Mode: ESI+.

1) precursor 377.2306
377.2314 999 C22H33O5+ (precursor)
359.2203 63
333.2405 67
161.0963 51 C11H13O+
133.1014 68 C10H13+
119.0859 55 C9H11+
109.1016 174 C8H13+
107.0859 47 C8H11+
105.0703 77 C8H9+
95.0497 50 C6H7O+
Annotation: Best ion formula, uncertain: C22H33O5+. It comes off at 621 s.

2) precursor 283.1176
225.0695 65
172.0062 67
121.0555 320
120.0527 486
119.0494 999 C8H7O+
111.0444 61 C6H7O2+
109.0651 64 C7H9O+
105.0702 62 C8H9+
95.0859 67 C7H11+
91.0547 98 C7H7+
Annotation: Ion C14H19O6+, likely [M+H]+ of C14H18O6; structure open. Class: Benzene and substituted derivatives. It comes off at 617 s.

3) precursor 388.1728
388.1729 999 C19H27NNaO6+ (precursor)
370.1629 189 C19H25NNaO5+
353.2322 111
342.1678 108 C18H25NNaO4+
326.1726 651 C18H25NNaO3+
310.0896 692
269.2474 314
248.0892 437 C11H15NNaO4+
183.1016 170 C10H15O3+
105.0703 217 C8H9+
Annotation: Ion C19H27NNaO6+, likely [M+Na]+ of C19H27NO6; structure open. It comes off at 621 s.
Chance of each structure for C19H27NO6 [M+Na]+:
  Harzianic acid, CCCC=CC=CC(O)=C1C(=O)C(CC(O)(C(=O)O)C(C)C)N(C)C1=O (0.44)
  CCCC=CC=CC(O)=C1C(=O)NC(CC(O)(C(=O)O)C(C)CC)C1=O (in silico) (0.03)
  not listed (0.53)

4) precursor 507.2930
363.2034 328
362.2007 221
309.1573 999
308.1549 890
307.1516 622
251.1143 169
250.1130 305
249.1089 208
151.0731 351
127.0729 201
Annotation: Unassigned. It comes off at 623 s.

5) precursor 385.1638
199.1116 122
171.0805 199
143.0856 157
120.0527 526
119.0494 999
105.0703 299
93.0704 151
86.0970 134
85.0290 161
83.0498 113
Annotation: Small ions: 171.0805 C12H11O+, 143.0856 C11H11+, 105.0703 C8H9+, 93.0704 C7H9+, 86.0970 C5H12N+, 85.0290 C4H5O2+, 83.0498 C5H7O+. It comes off at 618 s.

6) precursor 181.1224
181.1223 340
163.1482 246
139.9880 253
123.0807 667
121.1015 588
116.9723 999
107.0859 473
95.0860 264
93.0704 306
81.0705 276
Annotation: Losses from the precursor: C2H4O2 to 121.1015. Small ions: 123.0807 C8H11O+, 121.1015 C9H13+, 107.0859 C8H11+, 95.0860 C7H11+, 93.0704 C7H9+, 81.0705 C6H9+. It comes off at 618 s.

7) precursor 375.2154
359.2202 430
161.0965 223 C11H13O+
133.1015 255 C10H13+
109.1015 999 C8H13+
107.0860 200 C8H11+
105.0703 453 C8H9+
95.0861 229 C7H11+
95.0498 223 C6H7O+
93.0704 239 C7H9+
81.0705 267 C6H9+
Annotation: Best ion formula, uncertain: C22H31O5+. It comes off at 619 s.

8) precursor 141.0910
141.0909 70 C8H13O2+ (precursor)
123.0807 141 C8H11O+
99.0445 54 C5H7O2+
95.0860 999 C7H11+
95.0093 219
93.0704 78 C7H9+
86.0041 466
81.0705 152 C6H9+
81.0341 170 C5H5O+
76.9989 67
Annotation: Ion C8H13O2+, likely [M+H]+ of C8H12O2; structure open. It comes off at 626 s.

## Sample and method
Species named by the depositors: Streptomyces
Instrument: Q Exactive
Run details: extract: methanol
Project: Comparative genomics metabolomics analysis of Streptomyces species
